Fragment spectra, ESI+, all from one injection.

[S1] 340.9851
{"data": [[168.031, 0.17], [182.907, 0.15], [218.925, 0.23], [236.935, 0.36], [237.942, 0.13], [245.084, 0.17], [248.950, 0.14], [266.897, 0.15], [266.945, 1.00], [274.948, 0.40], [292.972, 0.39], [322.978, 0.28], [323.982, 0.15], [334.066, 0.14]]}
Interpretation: No confident formula. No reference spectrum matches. Eluted at 554 s.

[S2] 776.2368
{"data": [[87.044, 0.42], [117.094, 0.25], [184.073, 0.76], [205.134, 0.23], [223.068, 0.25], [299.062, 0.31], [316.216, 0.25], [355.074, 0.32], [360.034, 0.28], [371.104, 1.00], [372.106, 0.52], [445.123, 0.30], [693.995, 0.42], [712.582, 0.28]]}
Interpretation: Reads as siloxane background ion. A better scan would help confirm this. Eluted at 771 s.

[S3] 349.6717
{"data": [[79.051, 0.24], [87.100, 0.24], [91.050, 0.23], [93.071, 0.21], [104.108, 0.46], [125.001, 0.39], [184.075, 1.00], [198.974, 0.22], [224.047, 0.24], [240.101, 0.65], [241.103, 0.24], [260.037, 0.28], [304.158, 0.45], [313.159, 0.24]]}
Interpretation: By mass alone: 104.108 C5H14NO+, 93.071 C7H9+. No confident formula. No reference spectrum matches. Eluted at 475 s.

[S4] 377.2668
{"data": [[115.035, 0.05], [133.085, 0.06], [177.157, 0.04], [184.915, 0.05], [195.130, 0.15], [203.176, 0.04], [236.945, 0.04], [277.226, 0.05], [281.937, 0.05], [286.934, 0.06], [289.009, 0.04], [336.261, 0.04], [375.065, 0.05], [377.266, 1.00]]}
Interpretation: The ion is C21H38NaO4+. Another ion of the same compound would help confirm this. Eluted at 578 s.

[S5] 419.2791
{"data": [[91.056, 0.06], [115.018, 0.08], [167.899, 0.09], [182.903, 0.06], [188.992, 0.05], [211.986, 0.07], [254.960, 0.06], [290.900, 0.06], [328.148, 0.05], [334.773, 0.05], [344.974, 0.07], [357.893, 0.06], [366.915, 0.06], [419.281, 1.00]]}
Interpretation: Best ion formula, uncertain: C25H39O5+. Eluted at 543 s.

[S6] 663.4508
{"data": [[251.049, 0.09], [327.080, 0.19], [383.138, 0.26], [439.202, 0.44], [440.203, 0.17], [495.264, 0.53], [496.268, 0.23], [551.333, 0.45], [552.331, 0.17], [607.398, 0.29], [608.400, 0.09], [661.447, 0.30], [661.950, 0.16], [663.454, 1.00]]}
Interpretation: Best ion formula, uncertain: C42H64O4P+. Another ion of the same compound would help confirm this. Eluted at 730 s.

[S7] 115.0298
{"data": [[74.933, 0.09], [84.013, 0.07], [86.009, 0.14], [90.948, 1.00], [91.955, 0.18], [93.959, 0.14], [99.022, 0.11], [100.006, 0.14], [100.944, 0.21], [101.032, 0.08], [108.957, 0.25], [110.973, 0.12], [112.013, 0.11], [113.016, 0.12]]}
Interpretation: Reads as inorganic or metal-containing ion. A better scan would help confirm this. Eluted at 811 s.

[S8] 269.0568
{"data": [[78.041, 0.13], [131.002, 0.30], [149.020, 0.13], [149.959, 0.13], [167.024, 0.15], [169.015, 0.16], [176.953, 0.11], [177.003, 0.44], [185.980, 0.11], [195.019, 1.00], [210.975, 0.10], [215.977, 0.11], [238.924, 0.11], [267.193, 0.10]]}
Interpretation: No confident formula. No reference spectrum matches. Eluted at 871 s.

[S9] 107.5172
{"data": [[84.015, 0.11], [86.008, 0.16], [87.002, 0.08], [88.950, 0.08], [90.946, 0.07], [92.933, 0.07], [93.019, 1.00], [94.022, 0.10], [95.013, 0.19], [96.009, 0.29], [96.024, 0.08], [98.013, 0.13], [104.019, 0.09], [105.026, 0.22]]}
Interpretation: No confident formula. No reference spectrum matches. Eluted at 819 s.

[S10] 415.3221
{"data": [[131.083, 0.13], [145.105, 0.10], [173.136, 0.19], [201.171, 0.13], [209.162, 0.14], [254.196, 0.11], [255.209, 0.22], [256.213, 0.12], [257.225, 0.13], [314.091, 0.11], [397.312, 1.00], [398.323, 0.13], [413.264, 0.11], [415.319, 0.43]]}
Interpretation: Ion C27H43O3+, likely [M+H]+ of C27H42O3; structure open. Eluted at 406 s.

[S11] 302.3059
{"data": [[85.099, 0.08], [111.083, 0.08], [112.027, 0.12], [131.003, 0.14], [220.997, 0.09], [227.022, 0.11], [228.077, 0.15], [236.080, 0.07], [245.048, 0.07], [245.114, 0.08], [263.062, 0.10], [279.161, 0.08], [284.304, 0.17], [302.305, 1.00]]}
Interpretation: Best ion formula, uncertain: C18H40NO2+. Eluted at 446 s.

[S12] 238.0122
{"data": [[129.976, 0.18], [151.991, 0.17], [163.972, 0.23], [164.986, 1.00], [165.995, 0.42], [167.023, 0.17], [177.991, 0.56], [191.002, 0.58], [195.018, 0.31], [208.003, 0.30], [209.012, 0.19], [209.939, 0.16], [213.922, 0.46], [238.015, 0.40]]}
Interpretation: Precursor loses CH2O to 208.003, C2H4O2 to 177.991. No confident formula. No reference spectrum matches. Eluted at 830 s.

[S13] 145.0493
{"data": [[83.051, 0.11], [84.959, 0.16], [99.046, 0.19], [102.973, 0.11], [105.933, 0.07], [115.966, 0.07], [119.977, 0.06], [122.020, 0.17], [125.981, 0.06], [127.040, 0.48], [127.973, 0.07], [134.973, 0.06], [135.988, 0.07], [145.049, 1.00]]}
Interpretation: Best ion formula, uncertain: C6H9O4+. Eluted at 874 s.

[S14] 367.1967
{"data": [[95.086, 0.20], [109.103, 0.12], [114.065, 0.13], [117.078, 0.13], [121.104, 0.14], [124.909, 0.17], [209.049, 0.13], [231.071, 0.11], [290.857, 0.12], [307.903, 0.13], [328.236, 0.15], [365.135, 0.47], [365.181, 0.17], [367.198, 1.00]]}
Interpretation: By mass alone: 114.065 C4H8N3O+, 109.103 C8H13+, 95.086 C7H11+. No confident formula. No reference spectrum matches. Eluted at 604 s.

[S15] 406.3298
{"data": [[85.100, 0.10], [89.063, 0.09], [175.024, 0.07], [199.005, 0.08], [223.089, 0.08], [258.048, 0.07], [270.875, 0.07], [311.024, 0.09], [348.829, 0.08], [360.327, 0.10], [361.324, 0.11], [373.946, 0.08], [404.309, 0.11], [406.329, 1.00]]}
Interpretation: The ion is C23H45NNaO3+. Another ion of the same compound would help confirm this. Eluted at 650 s.

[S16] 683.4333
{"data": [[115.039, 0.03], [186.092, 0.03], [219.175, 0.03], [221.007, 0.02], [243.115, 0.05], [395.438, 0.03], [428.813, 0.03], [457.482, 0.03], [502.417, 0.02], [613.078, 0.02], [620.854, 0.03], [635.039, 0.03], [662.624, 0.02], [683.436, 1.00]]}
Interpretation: Best ion formula, uncertain: C35H64NaO11+. Another ion of the same compound would help confirm this. Eluted at 540 s.

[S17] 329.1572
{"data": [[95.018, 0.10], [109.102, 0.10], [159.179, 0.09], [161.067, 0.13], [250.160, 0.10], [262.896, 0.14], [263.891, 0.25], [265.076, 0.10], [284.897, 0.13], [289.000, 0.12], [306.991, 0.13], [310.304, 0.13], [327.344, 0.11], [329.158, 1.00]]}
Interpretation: By mass alone: 109.102 C8H13+. No confident formula. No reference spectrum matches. Eluted at 768 s.

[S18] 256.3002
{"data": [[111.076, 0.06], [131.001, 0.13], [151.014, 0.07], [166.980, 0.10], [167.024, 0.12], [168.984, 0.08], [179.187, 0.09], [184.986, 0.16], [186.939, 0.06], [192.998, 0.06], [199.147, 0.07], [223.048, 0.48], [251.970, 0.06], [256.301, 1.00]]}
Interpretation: Best ion formula, uncertain: C17H38N+. Eluted at 529 s.

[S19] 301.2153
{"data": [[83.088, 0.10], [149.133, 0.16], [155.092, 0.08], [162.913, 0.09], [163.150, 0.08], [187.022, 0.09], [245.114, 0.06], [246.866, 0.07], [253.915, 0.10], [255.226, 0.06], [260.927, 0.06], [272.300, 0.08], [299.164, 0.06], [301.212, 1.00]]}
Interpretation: The ion is C18H30NaO2+. Another ion of the same compound would help confirm this. Eluted at 585 s.

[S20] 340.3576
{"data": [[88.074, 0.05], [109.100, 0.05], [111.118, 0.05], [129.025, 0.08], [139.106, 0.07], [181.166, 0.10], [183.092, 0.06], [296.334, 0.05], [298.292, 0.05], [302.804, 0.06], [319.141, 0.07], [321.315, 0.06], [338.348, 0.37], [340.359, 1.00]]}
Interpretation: By mass alone: 111.118 C8H15+. No confident formula. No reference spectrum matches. Eluted at 731 s.

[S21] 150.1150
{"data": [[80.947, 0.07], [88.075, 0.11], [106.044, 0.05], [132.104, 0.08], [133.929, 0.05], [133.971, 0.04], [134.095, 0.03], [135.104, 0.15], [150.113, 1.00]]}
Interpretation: Precursor loses H2O to 132.104. No confident formula. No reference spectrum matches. Eluted at 789 s.

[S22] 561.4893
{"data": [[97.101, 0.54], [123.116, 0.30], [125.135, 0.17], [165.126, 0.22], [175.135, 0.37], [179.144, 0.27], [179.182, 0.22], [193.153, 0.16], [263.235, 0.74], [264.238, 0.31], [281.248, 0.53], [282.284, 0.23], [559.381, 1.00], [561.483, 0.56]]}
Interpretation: The ion at 281.248 would be the monomer if this is a proton-bound dimer. By mass alone: 97.101 C7H13+. No confident formula. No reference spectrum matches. Eluted at 615 s.

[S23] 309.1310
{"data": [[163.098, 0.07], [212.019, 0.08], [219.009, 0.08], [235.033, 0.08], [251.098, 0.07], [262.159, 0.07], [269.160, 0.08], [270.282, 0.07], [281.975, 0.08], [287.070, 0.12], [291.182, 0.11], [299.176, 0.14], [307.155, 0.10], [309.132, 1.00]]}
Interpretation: Best ion formula, uncertain: C14H22NaO6+. Another ion of the same compound would help confirm this. Eluted at 383 s.

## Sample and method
Organism or sample type: Mus musculus
Instrument: Bruker impact HD (Q-TOF)
This injection: material: maternal liver; time: embryonic day 17.5
Study: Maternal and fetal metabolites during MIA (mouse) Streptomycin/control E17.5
